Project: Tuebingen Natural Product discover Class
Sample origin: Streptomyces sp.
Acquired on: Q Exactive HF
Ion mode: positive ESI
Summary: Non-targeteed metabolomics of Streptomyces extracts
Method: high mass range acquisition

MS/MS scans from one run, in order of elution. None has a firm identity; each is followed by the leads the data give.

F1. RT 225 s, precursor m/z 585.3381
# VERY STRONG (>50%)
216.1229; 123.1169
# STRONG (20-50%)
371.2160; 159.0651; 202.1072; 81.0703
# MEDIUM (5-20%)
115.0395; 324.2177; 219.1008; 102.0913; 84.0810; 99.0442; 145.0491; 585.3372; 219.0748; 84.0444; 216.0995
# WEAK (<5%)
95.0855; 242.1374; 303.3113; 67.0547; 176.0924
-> Tentative composition C29H49N2O10+.
Peak assignments: 585.3372 C29H49N2O10+ precursor; 324.2177 C18H30NO4+; 216.1229 C10H18NO4+; 202.1072 C9H16NO4+; 159.0651 C7H11O4+; 145.0491 C6H9O4+; 123.1169 C9H15+; 115.0395 C5H7O3+; 102.0913 C5H12NO+; 99.0442 C5H7O2+; 95.0855 C7H11+; 84.0810 C5H10N+; 84.0444 C4H6NO+; 81.0703 C6H9+; 67.0547 C5H7+

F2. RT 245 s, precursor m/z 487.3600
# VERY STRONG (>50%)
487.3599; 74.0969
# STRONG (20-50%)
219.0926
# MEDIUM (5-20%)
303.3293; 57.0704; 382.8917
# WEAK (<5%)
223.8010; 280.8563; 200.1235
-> Small ions: 74.0969 C4H12N+, 57.0704 C4H9+. No confident formula. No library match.

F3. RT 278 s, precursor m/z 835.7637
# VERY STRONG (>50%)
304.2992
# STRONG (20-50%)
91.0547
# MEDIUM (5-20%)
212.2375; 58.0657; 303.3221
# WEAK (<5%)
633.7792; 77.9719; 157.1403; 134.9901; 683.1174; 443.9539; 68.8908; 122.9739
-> Small ions: 91.0547 C7H7+, 58.0657 C3H8N+. No confident formula. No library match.

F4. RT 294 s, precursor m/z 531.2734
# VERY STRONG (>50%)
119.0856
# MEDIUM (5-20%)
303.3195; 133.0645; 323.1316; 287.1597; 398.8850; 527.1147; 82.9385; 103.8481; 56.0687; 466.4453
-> Small ions: 133.0645 C9H9O+, 119.0856 C9H11+. Candidate ion formulas, none certain: C25H43N2O8S+, score 0.21. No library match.

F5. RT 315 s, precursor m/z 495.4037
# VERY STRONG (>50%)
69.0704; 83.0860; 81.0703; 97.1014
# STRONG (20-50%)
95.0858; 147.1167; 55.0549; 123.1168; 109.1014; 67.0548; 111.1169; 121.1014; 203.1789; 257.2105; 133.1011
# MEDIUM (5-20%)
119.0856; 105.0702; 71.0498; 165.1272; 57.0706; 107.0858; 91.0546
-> Tentative composition C30H55O5+.
Peak assignments: 257.2105 C15H29O3+; 203.1789 C15H23+; 165.1272 C11H17O+; 147.1167 C11H15+; 133.1011 C10H13+; 123.1168 C9H15+; 121.1014 C9H13+; 119.0856 C9H11+; 111.1169 C8H15+; 109.1014 C8H13+; 107.0858 C8H11+; 105.0702 C8H9+; 97.1014 C7H13+; 95.0858 C7H11+; 91.0546 C7H7+; 83.0860 C6H11+; 81.0703 C6H9+; 71.0498 C4H7O+; 69.0704 C5H9+; 67.0548 C5H7+; 57.0706 C4H9+; 55.0549 C4H7+

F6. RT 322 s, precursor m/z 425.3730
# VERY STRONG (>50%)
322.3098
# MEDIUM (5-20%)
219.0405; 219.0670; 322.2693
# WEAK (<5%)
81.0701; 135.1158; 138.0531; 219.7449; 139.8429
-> Tentative composition C25H49N2O3+.

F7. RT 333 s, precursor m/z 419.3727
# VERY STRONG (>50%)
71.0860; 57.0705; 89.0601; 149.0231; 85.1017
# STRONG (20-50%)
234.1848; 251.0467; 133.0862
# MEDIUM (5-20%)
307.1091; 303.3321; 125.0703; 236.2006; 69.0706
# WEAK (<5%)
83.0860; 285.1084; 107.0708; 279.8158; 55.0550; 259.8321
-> Tentative composition C24H51O5+.
Peak assignments: 107.0708 C4H11O3+; 85.1017 C6H13+; 83.0860 C6H11+; 71.0860 C5H11+; 69.0706 C5H9+; 57.0705 C4H9+; 55.0550 C4H7+
Structure candidates for C24H50O5 [M+H]+, most likely first: 2-[2-[2-(2-hexadecoxyethoxy)ethoxy]ethoxy]ethanol, CCCCCCCCCCCCCCCCOCCOCCOCCOCCO: 0.49; other: 0.51

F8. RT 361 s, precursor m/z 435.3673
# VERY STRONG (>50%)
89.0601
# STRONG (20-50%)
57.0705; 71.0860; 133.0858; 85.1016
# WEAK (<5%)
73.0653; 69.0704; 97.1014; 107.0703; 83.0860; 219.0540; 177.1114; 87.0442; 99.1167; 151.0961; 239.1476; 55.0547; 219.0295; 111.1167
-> Tentatively CCCCCCCCCCCCCCOCCOCCOCCOCCOCCO or a related isomer (C24H50O6, [M+H]+). Likely class: Organooxygen compounds.
Peak assignments: 85.1016 C6H13+; 73.0653 C4H9O+; 71.0860 C5H11+; 57.0705 C4H9+
Structure candidates for C24H50O6 [M+H]+, most likely first: CCCCCCCCCCCCCCOCCOCCOCCOCCOCCO: 0.54; other: 0.46

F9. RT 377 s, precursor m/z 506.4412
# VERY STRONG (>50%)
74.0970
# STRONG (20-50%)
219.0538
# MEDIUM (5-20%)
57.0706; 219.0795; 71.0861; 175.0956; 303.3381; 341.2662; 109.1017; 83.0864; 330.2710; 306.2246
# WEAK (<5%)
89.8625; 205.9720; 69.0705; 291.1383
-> Small ions: 109.1017 C8H13+, 74.0970 C4H12N+, 71.0861 C5H11+. Candidate ion formulas, none certain: C28H60NO6+, score 0.26. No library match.

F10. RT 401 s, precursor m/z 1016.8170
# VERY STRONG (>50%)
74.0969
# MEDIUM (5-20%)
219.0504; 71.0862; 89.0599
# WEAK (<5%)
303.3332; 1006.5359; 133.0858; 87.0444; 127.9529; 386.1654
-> Small ions: 89.0599 C4H9O2+, 74.0969 C4H12N+. No confident formula. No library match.

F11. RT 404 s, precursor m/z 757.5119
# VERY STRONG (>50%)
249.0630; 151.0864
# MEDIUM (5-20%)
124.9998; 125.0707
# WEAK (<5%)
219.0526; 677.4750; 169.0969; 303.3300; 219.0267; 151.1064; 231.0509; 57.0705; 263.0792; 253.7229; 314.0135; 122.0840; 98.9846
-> Small ions: 151.0864 C8H11N2O+, 125.0707 C6H9N2O+. Candidate ion formulas, none certain: C40H74N2O9P+, score 0.29. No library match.

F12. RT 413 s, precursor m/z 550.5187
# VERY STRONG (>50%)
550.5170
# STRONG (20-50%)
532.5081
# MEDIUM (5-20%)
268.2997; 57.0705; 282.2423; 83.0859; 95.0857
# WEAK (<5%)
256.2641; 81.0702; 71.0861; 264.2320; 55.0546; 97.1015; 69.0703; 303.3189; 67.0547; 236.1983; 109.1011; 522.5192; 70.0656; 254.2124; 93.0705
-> Tentative composition C35H68NO3+.
Peak assignments: 550.5170 C35H68NO3+ precursor; 532.5081 C35H66NO2+; 282.2423 C17H32NO2+; 268.2997 C18H38N+; 264.2320 C17H30NO+; 256.2641 C16H34NO+; 254.2124 C15H28NO2+; 109.1011 C8H13+; 97.1015 C7H13+; 95.0857 C7H11+; 93.0705 C7H9+; 83.0859 C6H11+; 81.0702 C6H9+; 71.0861 C5H11+; 70.0656 C4H8N+; 69.0703 C5H9+; 67.0547 C5H7+; 57.0705 C4H9+; 55.0546 C4H7+

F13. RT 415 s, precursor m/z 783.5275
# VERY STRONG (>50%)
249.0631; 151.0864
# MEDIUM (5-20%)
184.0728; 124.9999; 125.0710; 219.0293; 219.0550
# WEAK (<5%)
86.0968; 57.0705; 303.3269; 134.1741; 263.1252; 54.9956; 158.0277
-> Small ions: 151.0864 C8H11N2O+, 125.0710 C6H9N2O+. No confident formula. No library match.

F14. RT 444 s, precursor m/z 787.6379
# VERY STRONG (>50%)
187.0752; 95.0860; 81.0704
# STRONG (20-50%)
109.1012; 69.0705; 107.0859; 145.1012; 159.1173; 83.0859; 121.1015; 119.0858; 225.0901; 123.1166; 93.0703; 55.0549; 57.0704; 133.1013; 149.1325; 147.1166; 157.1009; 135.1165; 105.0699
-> Tentative composition C56H83O2+. Likely class: Prenol lipids.
Peak assignments: 187.0752 C12H11O2+; 159.1173 C12H15+; 157.1009 C12H13+; 149.1325 C11H17+; 147.1166 C11H15+; 145.1012 C11H13+; 135.1165 C10H15+; 133.1013 C10H13+; 123.1166 C9H15+; 121.1015 C9H13+; 119.0858 C9H11+; 109.1012 C8H13+; 107.0859 C8H11+; 105.0699 C8H9+; 95.0860 C7H11+; 93.0703 C7H9+; 83.0859 C6H11+; 81.0704 C6H9+; 69.0705 C5H9+; 57.0704 C4H9+; 55.0549 C4H7+

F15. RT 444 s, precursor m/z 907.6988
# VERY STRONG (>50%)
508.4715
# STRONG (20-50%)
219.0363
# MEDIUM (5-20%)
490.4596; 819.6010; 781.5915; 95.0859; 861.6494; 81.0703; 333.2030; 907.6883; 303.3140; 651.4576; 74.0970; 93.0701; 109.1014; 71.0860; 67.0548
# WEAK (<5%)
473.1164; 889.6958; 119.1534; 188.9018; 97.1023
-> Small ions: 109.1014 C8H13+, 95.0859 C7H11+, 93.0701 C7H9+, 81.0703 C6H9+, 74.0970 C4H12N+, 71.0860 C5H11+, 67.0548 C5H7+. No confident formula. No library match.
